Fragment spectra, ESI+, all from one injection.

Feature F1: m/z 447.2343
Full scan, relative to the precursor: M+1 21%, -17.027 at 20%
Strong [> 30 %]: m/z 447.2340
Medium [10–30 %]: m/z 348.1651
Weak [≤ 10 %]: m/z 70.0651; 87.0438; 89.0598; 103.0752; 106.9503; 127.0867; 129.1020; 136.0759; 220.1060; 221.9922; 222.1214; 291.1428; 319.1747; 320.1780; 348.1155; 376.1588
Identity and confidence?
Low-mass fragments fit 136.0759 C8H10NO+, 127.0867 C6H11N2O+, 103.0752 C5H11O2+, 89.0598 C4H9O2+, 87.0438 C4H7O2+, 70.0651 C4H8N+. Commonly read as 89.0598 (polyethylene glycol unit), 70.0651 (proline immonium), though other structures fit. Candidate ion formulas, none certain: C20H35N2O9+ (86% of fragment height). RT = 1.7 min Collision energy 35.

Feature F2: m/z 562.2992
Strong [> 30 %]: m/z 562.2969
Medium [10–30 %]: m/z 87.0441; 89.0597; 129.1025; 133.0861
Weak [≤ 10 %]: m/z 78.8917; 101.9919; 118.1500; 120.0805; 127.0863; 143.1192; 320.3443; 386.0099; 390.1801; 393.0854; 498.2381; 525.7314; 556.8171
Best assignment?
Low-mass fragments fit 129.1025 C6H13N2O+, 120.0805 C8H10N+, 89.0597 C4H9O2+, 87.0441 C4H7O2+. Commonly read as 120.0805 (phenylalanine immonium), 89.0597 (polyethylene glycol unit), though other structures fit. The spectrum may be mixed. RT = 1.7 min Collision energy 35.

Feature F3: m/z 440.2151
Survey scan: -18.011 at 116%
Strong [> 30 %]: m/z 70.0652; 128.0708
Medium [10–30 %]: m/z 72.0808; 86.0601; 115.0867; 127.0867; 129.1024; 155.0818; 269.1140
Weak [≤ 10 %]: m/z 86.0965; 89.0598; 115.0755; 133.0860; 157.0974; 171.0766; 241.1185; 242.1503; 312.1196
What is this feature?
Candidate ion formulas, none certain: C19H30N5O7+ (100% of fragment height). Top candidate: [M+H]+ of C19H29N5O7. Under C19H30N5O7+: peaks explained: 312.1196 C13H18N3O6+, 269.1140 C12H17N2O5+, 242.1503 C11H20N3O3+, 241.1185 C11H17N2O4+, 171.0766 C7H11N2O3+, 157.0974 C7H13N2O2+, 155.0818 C7H11N2O2+, 129.1024 C6H13N2O+, 128.0708 C6H10NO2+, 127.0867 C6H11N2O+, 115.0867 C5H11N2O+, 115.0755 C6H11O2+, 89.0598 C4H9O2+, 86.0965 C5H12N+, 86.0601 C4H8NO+, 72.0808 C4H10N+, 70.0652 C4H8N+. RT = 1.7 min Collision energy 35.

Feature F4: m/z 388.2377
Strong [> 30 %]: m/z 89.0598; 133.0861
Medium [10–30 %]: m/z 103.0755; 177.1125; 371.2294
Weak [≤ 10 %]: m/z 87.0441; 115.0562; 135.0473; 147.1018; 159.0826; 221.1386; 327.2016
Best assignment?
Low-mass fragments fit 147.1018 C7H15O3+, 103.0755 C5H11O2+, 89.0598 C4H9O2+, 87.0441 C4H7O2+. Commonly read as 89.0598 (polyethylene glycol unit), though other structures fit. The spectrum may be mixed. RT = 1.7 min Collision energy 35.

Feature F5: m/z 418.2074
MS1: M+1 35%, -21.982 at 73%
Strong [> 30 %]: m/z 70.0651 [C4H8N+]; 72.0806 [C4H10N+]; 76.0248; 89.0599; 120.0810 [C8H10N+]; 149.0234 [C8H5O3+]; 149.0453; 167.0556; 229.9203; 247.9438; 264.0967; 278.1116 [C11H17N3NaO4+]; 321.1243; 375.2041; 402.1769; 402.2110
Medium [10–30 %]: m/z 192.0823; 216.1355 [C12H19NNaO+]
Which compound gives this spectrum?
Ion formula probably C18H29N5NaO5+. This ion alone may not settle the call. Confidence 0.66. RT = 1.7 min Collision energy 35.

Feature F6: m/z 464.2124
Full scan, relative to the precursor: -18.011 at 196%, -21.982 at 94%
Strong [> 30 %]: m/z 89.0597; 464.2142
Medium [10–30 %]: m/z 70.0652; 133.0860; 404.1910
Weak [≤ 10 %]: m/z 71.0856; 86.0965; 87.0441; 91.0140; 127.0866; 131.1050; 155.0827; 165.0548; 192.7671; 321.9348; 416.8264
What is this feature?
Neutral losses: C2H4O2 to 404.1910. Low-mass fragments fit 127.0866 C6H11N2O+, 89.0597 C4H9O2+, 87.0441 C4H7O2+, 86.0965 C5H12N+, 71.0856 C5H11+, 70.0652 C4H8N+. Commonly read as 89.0597 (polyethylene glycol unit), 86.0965 (leucine or isoleucine immonium), 70.0652 (proline immonium), though other structures fit. Candidate ion formulas, none certain: C19H31N5NaO7+ (84% of fragment height). RT = 1.7 min Collision energy 35.

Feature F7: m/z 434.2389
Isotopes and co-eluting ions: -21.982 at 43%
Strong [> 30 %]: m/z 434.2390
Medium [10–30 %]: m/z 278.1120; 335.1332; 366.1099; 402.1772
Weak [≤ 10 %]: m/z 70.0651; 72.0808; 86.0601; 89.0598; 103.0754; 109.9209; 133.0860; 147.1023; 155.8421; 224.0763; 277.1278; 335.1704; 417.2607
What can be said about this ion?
Low-mass fragments fit 147.1023 C7H15O3+, 103.0754 C5H11O2+, 89.0598 C4H9O2+, 86.0601 C4H8NO+, 72.0808 C4H10N+, 70.0651 C4H8N+. Commonly read as 89.0598 (polyethylene glycol unit), 70.0651 (proline immonium), though other structures fit. RT = 1.7 min Collision energy 35.

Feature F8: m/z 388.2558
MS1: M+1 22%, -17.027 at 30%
Strong [> 30 %]: m/z 89.0597 [C4H9O2+]; 133.0860
Medium [10–30 %]: m/z 177.1123; 371.2291 [C16H35O9+ loss of NH3]
Weak [≤ 10 %]: m/z 87.0440 [C4H7O2+]; 283.1755 [C12H27O7+]
What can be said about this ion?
[M+NH4]+ of C16H34O9; best candidate, uncertain: Octaethylene glycol, OCCOCCOCCOCCOCCOCCOCCOCCO. Class: Organooxygen compounds. Confidence 0.51. RT = 1.7 min Collision energy 35.
Possible structures for C16H34O9 [M+NH4]+ (probability): Octaethylene glycol, OCCOCCOCCOCCOCCOCCOCCOCCO, p=51% | none of these, p=49%

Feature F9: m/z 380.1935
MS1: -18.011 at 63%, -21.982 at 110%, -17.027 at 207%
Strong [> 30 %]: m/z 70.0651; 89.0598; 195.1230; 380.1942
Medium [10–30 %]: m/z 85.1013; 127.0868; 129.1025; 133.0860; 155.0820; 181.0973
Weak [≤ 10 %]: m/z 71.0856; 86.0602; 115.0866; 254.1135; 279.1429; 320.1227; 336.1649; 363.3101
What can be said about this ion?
Low-mass fragments fit 155.0820 C7H11N2O2+, 129.1025 C6H13N2O+, 127.0868 C6H11N2O+, 115.0866 C5H11N2O+, 89.0598 C4H9O2+, 86.0602 C4H8NO+, 85.1013 C6H13+, 71.0856 C5H11+, 70.0651 C4H8N+. Commonly read as 89.0598 (polyethylene glycol unit), 70.0651 (proline immonium), though other structures fit. RT = 1.7 min Collision energy 35.

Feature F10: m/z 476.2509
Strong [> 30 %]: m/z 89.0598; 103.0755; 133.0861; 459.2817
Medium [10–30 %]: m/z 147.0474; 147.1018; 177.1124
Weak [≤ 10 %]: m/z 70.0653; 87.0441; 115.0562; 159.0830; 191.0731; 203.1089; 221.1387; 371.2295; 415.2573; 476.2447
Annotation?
Low-mass fragments fit 147.1018 C7H15O3+, 103.0755 C5H11O2+, 89.0598 C4H9O2+, 87.0441 C4H7O2+. Commonly read as 89.0598 (polyethylene glycol unit), though other structures fit. RT = 1.7 min Collision energy 35.

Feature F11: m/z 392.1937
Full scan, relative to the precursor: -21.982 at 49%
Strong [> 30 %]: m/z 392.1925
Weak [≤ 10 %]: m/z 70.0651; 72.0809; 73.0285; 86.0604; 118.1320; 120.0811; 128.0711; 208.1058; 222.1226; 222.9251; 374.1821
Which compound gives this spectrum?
Neutral losses: H2O to 374.1821. Low-mass fragments fit 128.0711 C6H10NO2+, 120.0811 C8H10N+, 86.0604 C4H8NO+, 73.0285 C3H5O2+, 72.0809 C4H10N+, 70.0651 C4H8N+. Commonly read as 120.0811 (phenylalanine immonium), 70.0651 (proline immonium), though other structures fit. RT = 1.7 min Collision energy 35.

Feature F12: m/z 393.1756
Strong [> 30 %]: m/z 70.0651 [C4H8N+]; 257.1367 [C11H19N3O4+•]; 329.1591 [C14H23N3O6+•]; 349.1843; 375.1823
Medium [10–30 %]: m/z 129.1024 [C6H13N2O+]; 308.8988; 333.1543
Identity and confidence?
Ion formula probably C18H25N4O6+. A better scan would help confirm this. Confidence 0.76. The spectrum may be mixed. RT = 1.7 min Collision energy 35.

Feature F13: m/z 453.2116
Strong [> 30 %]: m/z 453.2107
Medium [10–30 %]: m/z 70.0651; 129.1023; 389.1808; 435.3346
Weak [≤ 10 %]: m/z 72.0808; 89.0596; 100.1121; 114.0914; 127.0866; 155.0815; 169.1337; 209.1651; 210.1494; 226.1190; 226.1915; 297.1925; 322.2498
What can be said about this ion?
Low-mass fragments fit 169.1337 C9H17N2O+, 155.0815 C7H11N2O2+, 129.1023 C6H13N2O+, 127.0866 C6H11N2O+, 114.0914 C6H12NO+, 100.1121 C6H14N+, 89.0596 C4H9O2+, 72.0808 C4H10N+, 70.0651 C4H8N+. Commonly read as 89.0596 (polyethylene glycol unit), 70.0651 (proline immonium), though other structures fit. The spectrum may be mixed. RT = 1.7 min Collision energy 35.

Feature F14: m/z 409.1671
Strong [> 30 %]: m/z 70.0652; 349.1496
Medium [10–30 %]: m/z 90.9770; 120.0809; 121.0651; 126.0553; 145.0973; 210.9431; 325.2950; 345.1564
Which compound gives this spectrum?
Low-mass fragments fit 145.0973 C6H13N2O2+, 126.0553 C6H8NO2+, 121.0651 C8H9O+, 120.0809 C8H10N+, 70.0652 C4H8N+. Commonly read as 120.0809 (phenylalanine immonium), 70.0652 (proline immonium), though other structures fit. RT = 1.7 min Collision energy 35.

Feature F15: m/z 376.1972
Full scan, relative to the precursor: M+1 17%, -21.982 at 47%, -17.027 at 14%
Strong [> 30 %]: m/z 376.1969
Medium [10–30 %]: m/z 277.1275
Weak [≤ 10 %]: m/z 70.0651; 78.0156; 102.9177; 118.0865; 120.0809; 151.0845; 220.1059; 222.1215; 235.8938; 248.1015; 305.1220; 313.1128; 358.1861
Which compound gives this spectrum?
Neutral losses: H2O to 358.1861. Low-mass fragments fit 120.0809 C8H10N+, 118.0865 C5H12NO2+, 70.0651 C4H8N+. Commonly read as 70.0651 (proline immonium), though other structures fit. RT = 1.7 min Collision energy 35.

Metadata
MS platform: Obitrap ID-X Tribrid
Run type: pooled QC
Method: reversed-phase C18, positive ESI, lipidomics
Sample: material: Bone
Study: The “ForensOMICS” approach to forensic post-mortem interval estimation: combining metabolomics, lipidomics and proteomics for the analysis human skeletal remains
